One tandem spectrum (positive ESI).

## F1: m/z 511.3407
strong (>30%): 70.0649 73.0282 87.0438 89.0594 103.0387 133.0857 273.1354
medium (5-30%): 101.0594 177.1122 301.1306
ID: Small ions: 103.0387 C4H7O3+, 89.0594 C4H9O2+, 87.0438 C4H7O2+, 73.0282 C3H5O2+, 70.0649 C4H8N+. Elutes at 8.4 min.

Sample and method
Organism: Escherichia coli
Acquired on: Orbitrap ID-X
Study design: Lasso peptide biosynthetic gene clusters were expressed in heterologous hosts (Burkholderia, Escherichia coli, Streptomyces coelicolor). Cultures were grown in different media and extracted with several methods, with empty-vector strains as controls.
This injection: method: Orbitrap ID-X LC-MS/MS; extract: XAD resin
Dataset: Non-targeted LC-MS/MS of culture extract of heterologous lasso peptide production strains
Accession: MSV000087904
